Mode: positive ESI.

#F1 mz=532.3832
89.054: 7
121.061: 4
133.083: 7
165.089: 3
177.111: 4
209.116: 2 C12H17O3+
233.188: 8
277.216: 9 C18H29O2+ from *CCOCCOc1ccc(C(C)(C)CC(C)(C)C)cc1
321.241: 2
403.232: 9 C20H35O8+ from *c1ccc(OCCOCCOCCOCCOCCOCCOCCO)cc1
515.357: 39 C28H51O8+ (NH3 lost)
516.360: 11
517.363: 2
532.383: 100 C28H54NO8+ precursor
[M+NH4]+ of C28H50O8, probably CC(C)(C)CC(C)(C)c1ccc(OCCOCCOCCOCCOCCOCCOCCO)cc1. Confidence 0.76. Retention 12.5 min.
Possible structures for C28H50O8 [M+NH4]+ (probability): CC(C)(C)CC(C)(C)c1ccc(OCCOCCOCCOCCOCCOCCOCCO)cc1 (0.76); CCCCCC(C)(C)c1ccc(OCCOCCOCCOCCOCCOCCOCCO)cc1 (0.04); not listed (0.20)

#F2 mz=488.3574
89.056: 20
121.062: 24
133.082: 13
147.076: 6
155.065: 4
165.088: 12
177.111: 4
209.117: 7 C12H17O3+
233.188: 21
277.213: 16
359.205: 26 C18H31O7+ from *c1ccc(OCCOCCOCCOCCOCCOCCO)cc1
471.331: 84 C26H47O7+ (NH3 lost)
472.336: 11
488.358: 100 C26H50NO7+ precursor
[M+NH4]+ of C26H46O7, probably CC(C)(C)CC(C)(C)c1ccc(OCCOCCOCCOCCOCCOCCO)cc1. Likely class: Benzene and substituted derivatives. A better scan would help confirm this. Confidence 0.73. Retention 12.5 min.
Possible structures for C26H46O7 [M+NH4]+ (probability): CC(C)(C)CC(C)(C)c1ccc(OCCOCCOCCOCCOCCOCCO)cc1 (0.73); not listed (0.27)

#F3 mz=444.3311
89.055: 26
121.063: 11
133.083: 19
147.077: 5
165.090: 19
209.115: 8 C12H17O3+
233.190: 16
234.191: 7
277.212: 14
315.178: 55 C16H27O6+ from *c1ccc(OCCOCCOCCOCCOCCO)cc1
321.243: 4
427.303: 100 C24H43O6+ (NH3 lost)
428.312: 18
444.329: 42 C24H46NO6+ precursor
[M+NH4]+ of C24H42O6, probably CC(C)(C)CC(C)(C)c1ccc(OCCOCCOCCOCCOCCO)cc1. Likely class: Benzene and substituted derivatives. Confidence 0.73. Retention 12.5 min.
Possible structures for C24H42O6 [M+NH4]+ (probability): CC(C)(C)CC(C)(C)c1ccc(OCCOCCOCCOCCOCCO)cc1 (0.73); CCCCCC(C)(C)c1ccc(OCCOCCOCCOCCOCCO)cc1 (0.05); not listed (0.22)

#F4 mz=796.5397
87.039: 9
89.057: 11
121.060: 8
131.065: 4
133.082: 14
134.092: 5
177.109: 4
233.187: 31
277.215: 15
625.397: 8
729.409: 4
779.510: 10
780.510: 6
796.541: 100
Ion formula probably C40H78NO14+. Retention 12.5 min.

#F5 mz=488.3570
89.055: 19
121.062: 17
133.082: 24
147.077: 7
165.088: 7
177.109: 8
233.190: 16
277.216: 16
278.219: 4
359.206: 38 C18H31O7+ from *c1ccc(OCCOCCOCCOCCOCCOCCO)cc1
360.213: 5
471.331: 100 C26H47O7+ (NH3 lost)
472.336: 16
488.357: 81 C26H50NO7+ precursor
[M+NH4]+ of C26H46O7, probably CC(C)(C)CC(C)(C)c1ccc(OCCOCCOCCOCCOCCOCCO)cc1. Likely class: Benzene and substituted derivatives. A better scan would help confirm this. Confidence 0.73. Retention 12.6 min.
Possible structures for C26H46O7 [M+NH4]+ (probability): CC(C)(C)CC(C)(C)c1ccc(OCCOCCOCCOCCOCCOCCO)cc1 (0.73); not listed (0.27)

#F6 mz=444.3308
89.055: 17
121.061: 15
133.081: 17
147.077: 7
165.089: 26
177.114: 5
209.112: 9
233.193: 15
277.212: 14
278.213: 4
315.179: 45 C16H27O6+ from *c1ccc(OCCOCCOCCOCCOCCO)cc1
427.303: 100 C24H43O6+ (NH3 lost)
428.307: 22
444.331: 58 C24H46NO6+ precursor
[M+NH4]+ of C24H42O6, probably CC(C)(C)CC(C)(C)c1ccc(OCCOCCOCCOCCOCCO)cc1. Likely class: Benzene and substituted derivatives. A better scan would help confirm this. Confidence 0.72. Retention 12.6 min.
Possible structures for C24H42O6 [M+NH4]+ (probability): CC(C)(C)CC(C)(C)c1ccc(OCCOCCOCCOCCOCCO)cc1 (0.72); not listed (0.28)

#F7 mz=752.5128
87.041: 3
89.056: 13
121.059: 5
133.085: 14
149.093: 3
165.085: 6
177.113: 10 C8H17O4+
233.190: 22
234.191: 6
277.218: 12
321.246: 3
507.274: 3 C24H43O11+
735.481: 13 C38H71O13+ (NH3 lost)
752.514: 100 C38H74NO13+ precursor
Ion formula probably C38H74NO13+. A better scan would help confirm this. Confidence 0.79. Retention 12.6 min.

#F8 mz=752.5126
89.054: 12
119.048: 3 C8H7O+
121.063: 4
133.083: 16
165.086: 3
177.118: 6
209.118: 4 C12H17O3+
233.190: 20
234.188: 4
277.217: 13 C18H29O2+
581.371: 5
735.488: 10 C38H71O13+ (NH3 lost)
736.499: 4
752.512: 100 C38H74NO13+ precursor
Ion formula probably C38H74NO13+. Confidence 0.59. Retention 12.6 min.

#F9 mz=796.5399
89.054: 16
121.063: 6
133.085: 11
163.115: 5
165.089: 5
177.109: 13
211.128: 5
233.189: 15
277.214: 20 C18H29O2+
278.221: 6
625.391: 7
779.508: 11 C40H75O14+ (NH3 lost)
780.530: 4
796.538: 100 C40H78NO14+ precursor
[M+NH4]+ of C40H74O14; a weak lead is Triton X-100.13, CC(C)(C)CC(C)(C)c1ccc(OCCOCCOCCOCCOCCOCCOCCOCCOCCOCCOCCOCCOCCO)cc1 or something close to it. A better scan would help confirm this. Confidence 0.51. Retention 12.6 min.
Possible structures for C40H74O14 [M+NH4]+ (probability): Triton X-100.13, CC(C)(C)CC(C)(C)c1ccc(OCCOCCOCCOCCOCCOCCOCCOCCOCCOCCOCCOCCOCCO)cc1 (0.30); CCCCCCCCc1ccc(OCCOCCOCCOCCOCCOCCOCCOCCOCCOCCOCCOCCOCCO)cc1 (0.12); not listed (0.58)

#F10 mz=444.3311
89.055: 19
121.060: 13
133.083: 10
165.090: 16
209.119: 10
233.185: 18
277.212: 10
315.180: 61 C16H27O6+ from *c1ccc(OCCOCCOCCOCCOCCO)cc1
316.184: 10
337.165: 3
427.305: 100 C24H43O6+ (NH3 lost)
428.309: 20
429.317: 5
444.329: 61 C24H46NO6+ precursor
[M+NH4]+ of C24H42O6, probably CC(C)(C)CC(C)(C)c1ccc(OCCOCCOCCOCCOCCO)cc1. Likely class: Benzene and substituted derivatives. Confidence 0.73. Retention 12.6 min.
Possible structures for C24H42O6 [M+NH4]+ (probability): CC(C)(C)CC(C)(C)c1ccc(OCCOCCOCCOCCOCCO)cc1 (0.73); CCCCCC(C)(C)c1ccc(OCCOCCOCCOCCOCCO)cc1 (0.05); not listed (0.22)

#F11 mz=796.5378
87.040: 4
89.056: 11
121.062: 7
133.082: 13
165.086: 4
177.107: 7
233.187: 21
277.184: 4
277.213: 13 C18H29O2+
278.213: 9 C17H28NO2+
625.409: 6 C31H61O12+
626.384: 7
779.529: 7
796.543: 100 C40H78NO14+ precursor
The ion is C40H78NO14+. A better scan would help confirm this. Confidence 0.95. Retention 12.6 min.

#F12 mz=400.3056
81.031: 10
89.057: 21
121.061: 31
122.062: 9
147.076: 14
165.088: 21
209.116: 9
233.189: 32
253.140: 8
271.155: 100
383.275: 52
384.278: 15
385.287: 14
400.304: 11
The ion is C22H42NO5+. A better scan would help confirm this. Retention 12.6 min.

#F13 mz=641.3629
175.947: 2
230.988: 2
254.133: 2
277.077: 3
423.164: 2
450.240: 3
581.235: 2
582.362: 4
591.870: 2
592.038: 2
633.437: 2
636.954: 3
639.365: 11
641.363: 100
The ion is C32H58KO10+. This ion alone may not settle the call. Retention 12.6 min.

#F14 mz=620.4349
89.055: 12
121.061: 5
133.083: 12
147.078: 3
165.091: 5
177.109: 5
233.188: 15
234.191: 4
277.215: 14 C18H29O2+
278.217: 2
491.281: 3 C24H43O10+
603.408: 21 C32H59O10+ (NH3 lost)
604.412: 4
620.434: 100 C32H62NO10+ precursor
Tentatively Igepal CA, CC(C)(C)CC(C)(C)c1ccc(OCCOCCOCCOCCOCCOCCOCCOCCOCCO)cc1 (C32H58O10, [M+NH4]+). Confidence 0.58. Retention 12.6 min.
Possible structures for C32H58O10 [M+NH4]+ (probability): Igepal CA, CC(C)(C)CC(C)(C)c1ccc(OCCOCCOCCOCCOCCOCCOCCOCCOCCO)cc1 (0.58); CCCCCCCCc1ccc(OCCOCCOCCOCCOCCOCCOCCOCCOCCO)cc1 (0.13); not listed (0.29)

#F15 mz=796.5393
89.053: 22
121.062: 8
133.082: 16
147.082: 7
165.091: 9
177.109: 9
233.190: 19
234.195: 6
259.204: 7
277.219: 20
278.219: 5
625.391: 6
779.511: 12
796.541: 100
The ion is C40H78NO14+. A better scan would help confirm this. Retention 12.6 min.

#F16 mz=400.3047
89.055: 14
121.060: 22
133.081: 12
147.078: 5
165.088: 23
209.131: 7 C16H17+
233.189: 7
271.153: 100 C14H23O5+
272.158: 8
278.222: 6
284.810: 8
383.280: 68 C22H39O5+ (NH3 lost)
384.280: 12
400.299: 18 C22H42NO5+ precursor
Tentatively Triton X-45(n=4), CC(C)(C)CC(C)(C)c1ccc(OCCOCCOCCOCCO)cc1 (C22H38O5, [M+NH4]+). Likely class: Benzene and substituted derivatives. A better scan would help confirm this. Confidence 0.65. Retention 12.6 min.
Possible structures for C22H38O5 [M+NH4]+ (probability): Triton X-45(n=4), CC(C)(C)CC(C)(C)c1ccc(OCCOCCOCCOCCO)cc1 (0.65); not listed (0.35)

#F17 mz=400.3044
89.058: 3
121.060: 6
134.089: 3
165.090: 7
177.111: 3
209.119: 3
227.131: 3
233.187: 3
271.153: 100 C14H23O5+
272.154: 8
383.279: 82 C22H39O5+ (NH3 lost)
384.280: 26
385.286: 3
400.306: 39 C22H42NO5+ precursor
Tentatively Triton X-45(n=4), CC(C)(C)CC(C)(C)c1ccc(OCCOCCOCCOCCO)cc1 (C22H38O5, [M+NH4]+). Confidence 0.66. Retention 12.6 min.
Possible structures for C22H38O5 [M+NH4]+ (probability): Triton X-45(n=4), CC(C)(C)CC(C)(C)c1ccc(OCCOCCOCCOCCO)cc1 (0.66); CCCCCC(C)(C)c1ccc(OCCOCCOCCOCCO)cc1 (0.03); not listed (0.31)

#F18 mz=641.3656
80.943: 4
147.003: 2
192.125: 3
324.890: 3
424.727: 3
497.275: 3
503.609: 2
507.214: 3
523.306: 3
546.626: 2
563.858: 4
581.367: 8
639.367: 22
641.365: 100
The ion is C32H58KO10+. This ion alone may not settle the call. Retention 12.7 min.

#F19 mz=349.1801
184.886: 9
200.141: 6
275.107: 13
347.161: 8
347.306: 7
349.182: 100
Ion formula probably C18H23F2N4O+. A better scan would help confirm this. Retention 12.7 min.

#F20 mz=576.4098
89.056: 11
121.061: 6
133.082: 14
147.077: 5
149.095: 3 C10H13O+
165.088: 5
177.111: 5 C8H17O4+ from *CCOCCOCCOCCO
233.189: 17
234.193: 3
277.216: 14 C18H29O2+ from *CCOCCOc1ccc(C(C)(C)CC(C)(C)C)cc1
447.254: 4 C22H39O9+ from *c1ccc(OCCOCCOCCOCCOCCOCCOCCOCCO)cc1
559.382: 37 C30H55O9+ (NH3 lost)
560.385: 7
576.409: 100 C30H58NO9+ precursor
[M+NH4]+ of C30H54O9, probably Anapoe-X-114, CC(C)(C)CC(C)(C)c1ccc(OCCOCCOCCOCCOCCOCCOCCOCCO)cc1. Confidence 0.74. Retention 12.7 min.
Possible structures for C30H54O9 [M+NH4]+ (probability): Anapoe-X-114, CC(C)(C)CC(C)(C)c1ccc(OCCOCCOCCOCCOCCOCCOCCOCCO)cc1 (0.74); CCCCCCCCc1ccc(OCCOCCOCCOCCOCCOCCOCCOCCO)cc1 (0.04); not listed (0.22)

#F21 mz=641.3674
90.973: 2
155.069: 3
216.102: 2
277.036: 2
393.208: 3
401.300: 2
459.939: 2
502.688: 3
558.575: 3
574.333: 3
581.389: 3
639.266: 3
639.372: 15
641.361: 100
The ion is C32H58KO10+. This ion alone may not settle the call. Retention 12.7 min.

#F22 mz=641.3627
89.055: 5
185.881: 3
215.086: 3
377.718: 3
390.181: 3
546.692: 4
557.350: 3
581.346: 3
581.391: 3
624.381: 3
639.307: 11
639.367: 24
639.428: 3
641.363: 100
The ion is C32H58KO10+. This ion alone may not settle the call. Retention 12.7 min.

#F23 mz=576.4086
89.056: 8
121.061: 6
133.082: 12
147.078: 2
165.090: 4
177.110: 4 C8H17O4+ from *CCOCCOCCOCCO
233.189: 9
277.215: 11 C18H29O2+ from *CCOCCOc1ccc(C(C)(C)CC(C)(C)C)cc1
278.219: 2
321.242: 2
447.258: 3 C22H39O9+ from *c1ccc(OCCOCCOCCOCCOCCOCCOCCOCCO)cc1
559.383: 29 C30H55O9+ (NH3 lost)
560.385: 5
576.409: 100 C30H58NO9+ precursor
[M+NH4]+ of C30H54O9, probably Anapoe-X-114, CC(C)(C)CC(C)(C)c1ccc(OCCOCCOCCOCCOCCOCCOCCOCCO)cc1. Confidence 0.75. Retention 12.7 min.
Possible structures for C30H54O9 [M+NH4]+ (probability): Anapoe-X-114, CC(C)(C)CC(C)(C)c1ccc(OCCOCCOCCOCCOCCOCCOCCOCCO)cc1 (0.75); CCCCCCCCc1ccc(OCCOCCOCCOCCOCCOCCOCCOCCO)cc1 (0.04); not listed (0.21)

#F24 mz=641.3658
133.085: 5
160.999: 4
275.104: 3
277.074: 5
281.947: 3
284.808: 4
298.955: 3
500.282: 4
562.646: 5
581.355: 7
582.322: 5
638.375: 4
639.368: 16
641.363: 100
The ion is C32H58KO10+. This ion alone may not settle the call. Retention 12.7 min.

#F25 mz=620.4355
87.040: 2
89.055: 10
121.061: 5
133.083: 14
147.078: 5 C10H11O+
165.089: 4
177.111: 5 C8H17O4+
233.188: 14
234.190: 3
277.215: 12 C18H29O2+
278.223: 3
603.409: 18 C32H59O10+ (NH3 lost)
604.410: 6
620.435: 100 C32H62NO10+ precursor
Tentatively Igepal CA, CC(C)(C)CC(C)(C)c1ccc(OCCOCCOCCOCCOCCOCCOCCOCCOCCO)cc1 (C32H58O10, [M+NH4]+). Likely class: Benzene and substituted derivatives. Confidence 0.58. Retention 12.7 min.
Possible structures for C32H58O10 [M+NH4]+ (probability): Igepal CA, CC(C)(C)CC(C)(C)c1ccc(OCCOCCOCCOCCOCCOCCOCCOCCOCCO)cc1 (0.58); CCCCCCCCc1ccc(OCCOCCOCCOCCOCCOCCOCCOCCOCCO)cc1 (0.13); not listed (0.29)

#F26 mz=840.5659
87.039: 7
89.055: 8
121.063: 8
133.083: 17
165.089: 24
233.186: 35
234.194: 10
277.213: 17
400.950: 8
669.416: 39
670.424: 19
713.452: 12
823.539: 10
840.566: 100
The ion is C42H82NO15+. A better scan would help confirm this. Retention 12.8 min.

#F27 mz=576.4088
89.055: 13
121.061: 4
133.082: 11
147.078: 4
165.090: 6
177.110: 4 C8H17O4+ from *CCOCCOCCOCCO
209.113: 2
233.189: 12
277.215: 12 C18H29O2+ from *CCOCCOc1ccc(C(C)(C)CC(C)(C)C)cc1
278.218: 2
447.259: 3 C22H39O9+ from *c1ccc(OCCOCCOCCOCCOCCOCCOCCOCCO)cc1
559.384: 25 C30H55O9+ (NH3 lost)
560.387: 7
576.409: 100 C30H58NO9+ precursor
[M+NH4]+ of C30H54O9, probably Anapoe-X-114, CC(C)(C)CC(C)(C)c1ccc(OCCOCCOCCOCCOCCOCCOCCOCCO)cc1. Likely class: Benzene and substituted derivatives. Confidence 0.74. Retention 12.8 min.
Possible structures for C30H54O9 [M+NH4]+ (probability): Anapoe-X-114, CC(C)(C)CC(C)(C)c1ccc(OCCOCCOCCOCCOCCOCCOCCOCCO)cc1 (0.74); CCCCCCCCc1ccc(OCCOCCOCCOCCOCCOCCOCCOCCO)cc1 (0.04); not listed (0.22)

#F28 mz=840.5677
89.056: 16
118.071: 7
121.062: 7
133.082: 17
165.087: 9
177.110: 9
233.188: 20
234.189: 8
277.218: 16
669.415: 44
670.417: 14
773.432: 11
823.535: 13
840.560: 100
Ion formula probably C42H82NO15+. A better scan would help confirm this. Retention 12.8 min.

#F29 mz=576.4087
89.055: 13
121.060: 8
133.083: 13
147.078: 4
165.088: 7
177.110: 5 C8H17O4+ from *CCOCCOCCOCCO
209.114: 2 C12H17O3+
233.189: 18
234.191: 2
277.215: 17 C18H29O2+ from *CCOCCOc1ccc(C(C)(C)CC(C)(C)C)cc1
447.258: 3 C22H39O9+ from *c1ccc(OCCOCCOCCOCCOCCOCCOCCOCCO)cc1
559.382: 29 C30H55O9+ (NH3 lost)
560.388: 6
576.409: 100 C30H58NO9+ precursor
[M+NH4]+ of C30H54O9, probably Anapoe-X-114, CC(C)(C)CC(C)(C)c1ccc(OCCOCCOCCOCCOCCOCCOCCOCCO)cc1. Likely class: Benzene and substituted derivatives. Confidence 0.74. Retention 12.8 min.
Possible structures for C30H54O9 [M+NH4]+ (probability): Anapoe-X-114, CC(C)(C)CC(C)(C)c1ccc(OCCOCCOCCOCCOCCOCCOCCOCCO)cc1 (0.74); CCCCCCCCc1ccc(OCCOCCOCCOCCOCCOCCOCCOCCO)cc1 (0.04); not listed (0.22)

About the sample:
Source: Citrus sinensis
Instrument: maXis 4G
Study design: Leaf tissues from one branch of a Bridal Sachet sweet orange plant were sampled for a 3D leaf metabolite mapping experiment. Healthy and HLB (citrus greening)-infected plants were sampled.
Material: leaf
Extract: ethanol (100%)
Study: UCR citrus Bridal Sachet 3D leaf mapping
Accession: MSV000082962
